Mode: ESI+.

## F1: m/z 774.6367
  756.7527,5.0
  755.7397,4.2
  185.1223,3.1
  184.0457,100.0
Ion formula probably C44H89NO7P+. Retention 1378 s.

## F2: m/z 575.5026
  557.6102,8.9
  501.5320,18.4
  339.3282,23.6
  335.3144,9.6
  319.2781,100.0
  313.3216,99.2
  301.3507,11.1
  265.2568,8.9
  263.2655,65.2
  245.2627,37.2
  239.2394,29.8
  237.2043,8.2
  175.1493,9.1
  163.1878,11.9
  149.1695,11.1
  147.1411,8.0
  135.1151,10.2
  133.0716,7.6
Ion formula probably C37H67O4+. This scan alone may not settle the call. Some main peaks are unassigned, so the spectrum may be mixed. Retention 1344 s.

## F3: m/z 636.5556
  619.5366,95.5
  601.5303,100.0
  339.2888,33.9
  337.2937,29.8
Ion formula probably C39H74NO5+. Some main peaks are unassigned, so the spectrum may be mixed. Retention 1348 s.

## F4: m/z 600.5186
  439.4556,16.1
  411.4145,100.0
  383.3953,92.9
The ion is C35H70NO6+. This scan alone may not settle the call. Retention 1336 s.

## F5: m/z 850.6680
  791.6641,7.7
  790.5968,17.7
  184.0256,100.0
Ion formula probably C50H93NO7P+. This scan alone may not settle the call. Retention 1380 s.

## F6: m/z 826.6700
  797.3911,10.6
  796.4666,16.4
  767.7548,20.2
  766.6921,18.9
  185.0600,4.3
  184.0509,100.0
Ion formula probably C48H93NO7P+. This scan alone may not settle the call. Retention 1386 s.

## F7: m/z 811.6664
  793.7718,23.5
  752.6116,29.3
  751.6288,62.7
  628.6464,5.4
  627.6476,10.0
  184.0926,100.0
The ion is C47H92N2O6P+. This scan alone may not settle the call. Some main peaks are unassigned, so the spectrum may be mixed. Retention 1328 s.

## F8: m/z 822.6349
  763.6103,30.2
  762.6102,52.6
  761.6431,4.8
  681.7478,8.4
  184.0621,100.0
Ion formula probably C48H89NO7P+. This scan alone may not settle the call. Retention 1336 s.

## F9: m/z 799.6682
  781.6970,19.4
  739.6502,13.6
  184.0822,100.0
Precursor loses C2H4O2 to 739.6502. The ion is C46H92N2O6P+. This ion alone may not settle the call. Retention 1364 s.

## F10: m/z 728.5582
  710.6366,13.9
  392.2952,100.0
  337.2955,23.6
Ion formula probably C41H79NO7P+. (p = 0.83). Retention 1332 s.

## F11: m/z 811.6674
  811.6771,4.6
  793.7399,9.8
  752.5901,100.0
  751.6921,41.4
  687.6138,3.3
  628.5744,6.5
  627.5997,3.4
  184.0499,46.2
The ion is C47H92N2O6P+. This scan alone may not settle the call. Retention 1358 s.

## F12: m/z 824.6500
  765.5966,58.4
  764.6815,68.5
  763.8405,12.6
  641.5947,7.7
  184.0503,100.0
The ion is C48H91NO7P+. This scan alone may not settle the call. Retention 1355 s.

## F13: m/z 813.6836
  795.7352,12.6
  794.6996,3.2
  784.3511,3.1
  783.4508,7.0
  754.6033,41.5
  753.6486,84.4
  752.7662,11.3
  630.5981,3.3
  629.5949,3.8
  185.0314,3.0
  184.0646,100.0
Ion formula probably C47H94N2O6P+. This scan alone may not settle the call. Retention 1360 s.

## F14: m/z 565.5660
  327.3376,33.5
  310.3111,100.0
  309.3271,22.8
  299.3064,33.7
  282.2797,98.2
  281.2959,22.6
[M+H]+ of C36H72N2O2; probably N-[2-(hexadecanoylamino)ethyl]octadecanamide, CCCCCCCCCCCCCCCCCC(=O)NCCNC(=O)CCCCCCCCCCCCCCC or a near isomer. (p = 0.73). Retention 1369 s.
Candidates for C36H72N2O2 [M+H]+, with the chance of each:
N-[2-(hexadecanoylamino)ethyl]octadecanamide, CCCCCCCCCCCCCCCCCC(=O)NCCNC(=O)CCCCCCCCCCCCCCC, p=0.73
none of these, p=0.27

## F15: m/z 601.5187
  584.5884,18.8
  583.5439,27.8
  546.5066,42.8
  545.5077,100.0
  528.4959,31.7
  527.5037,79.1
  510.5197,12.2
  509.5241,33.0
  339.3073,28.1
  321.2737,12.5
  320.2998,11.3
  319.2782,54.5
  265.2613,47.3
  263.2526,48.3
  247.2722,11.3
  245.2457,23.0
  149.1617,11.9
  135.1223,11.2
Ion formula probably C39H69O4+. Some main peaks are unassigned, so the spectrum may be mixed. Retention 1350 s.

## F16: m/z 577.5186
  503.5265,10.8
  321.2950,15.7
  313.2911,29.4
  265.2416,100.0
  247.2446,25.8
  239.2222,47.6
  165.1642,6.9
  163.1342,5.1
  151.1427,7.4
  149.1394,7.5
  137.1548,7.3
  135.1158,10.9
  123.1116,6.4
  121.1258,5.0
Ion formula probably C37H69O4+. Some main peaks are unassigned, so the spectrum may be mixed. Retention 1396 s.

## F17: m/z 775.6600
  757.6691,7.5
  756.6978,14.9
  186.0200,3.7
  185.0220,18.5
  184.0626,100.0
Ion formula probably C44H90N2O6P+. What was isolated is the M+2 isotope of that ion. Retention 1359 s.

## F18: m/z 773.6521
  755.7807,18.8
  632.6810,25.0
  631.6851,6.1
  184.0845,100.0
Likely the lipid PE-Cer 42:1;O2 (C44H89N2O6P, [M+H]+). This scan alone may not settle the call. (p = 0.75). Retention 1348 s.

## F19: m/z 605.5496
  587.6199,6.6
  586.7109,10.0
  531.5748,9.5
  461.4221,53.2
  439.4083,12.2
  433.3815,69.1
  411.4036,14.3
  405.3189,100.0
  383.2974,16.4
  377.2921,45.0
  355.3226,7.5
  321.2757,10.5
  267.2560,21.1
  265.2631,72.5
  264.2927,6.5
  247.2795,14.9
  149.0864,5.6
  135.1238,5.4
The ion is C39H73O4+. This scan alone may not settle the call. Some main peaks are unassigned, so the spectrum may be mixed. Retention 1341 s.

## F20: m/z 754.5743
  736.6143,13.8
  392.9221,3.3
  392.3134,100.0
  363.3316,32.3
Ion formula probably C43H81NO7P+. This scan alone may not settle the call. Retention 1345 s.

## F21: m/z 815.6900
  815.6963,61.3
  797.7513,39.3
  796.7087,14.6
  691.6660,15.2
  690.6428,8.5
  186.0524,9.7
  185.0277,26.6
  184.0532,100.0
Likely the lipid SM 42:2;O2 (C47H93N2O6P, [M+H]+). What was isolated is the M+2 isotope of that ion. (p = 0.77). Retention 1378 s.

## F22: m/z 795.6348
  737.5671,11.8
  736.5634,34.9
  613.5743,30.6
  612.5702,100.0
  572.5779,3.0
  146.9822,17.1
Precursor loses C3H9N to 736.5634. Likely formula C44H89N2O6P ([M+Na]+, ion C44H89N2NaO6P+). (p = 0.78). Retention 1359 s.

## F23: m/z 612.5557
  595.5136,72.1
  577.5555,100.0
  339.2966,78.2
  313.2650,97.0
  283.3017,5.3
The ion is C37H74NO5+. This scan alone may not settle the call. Some main peaks are unassigned, so the spectrum may be mixed. Retention 1398 s.

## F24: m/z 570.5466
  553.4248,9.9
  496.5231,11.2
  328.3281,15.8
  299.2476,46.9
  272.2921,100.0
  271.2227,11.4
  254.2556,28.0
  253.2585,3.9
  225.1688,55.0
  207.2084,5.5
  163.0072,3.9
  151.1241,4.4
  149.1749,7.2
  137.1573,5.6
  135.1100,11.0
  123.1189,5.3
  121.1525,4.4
Ion formula probably C35H72NO4+. This scan alone may not settle the call. Retention 1362 s.

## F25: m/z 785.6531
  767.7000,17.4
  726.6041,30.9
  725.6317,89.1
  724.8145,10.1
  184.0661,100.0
Precursor loses C2H4O2 to 725.6317. Ion formula probably C45H90N2O6P+. This scan alone may not settle the call. Retention 1353 s.

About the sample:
Sample origin: Homo sapiens
MS platform: LTQ Velos ETD
Study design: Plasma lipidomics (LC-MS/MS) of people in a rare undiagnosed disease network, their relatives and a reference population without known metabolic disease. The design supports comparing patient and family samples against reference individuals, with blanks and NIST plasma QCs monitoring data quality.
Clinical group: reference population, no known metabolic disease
Method: LC-MS/MS lipidomics positive mode
Material: blood plasma
Study: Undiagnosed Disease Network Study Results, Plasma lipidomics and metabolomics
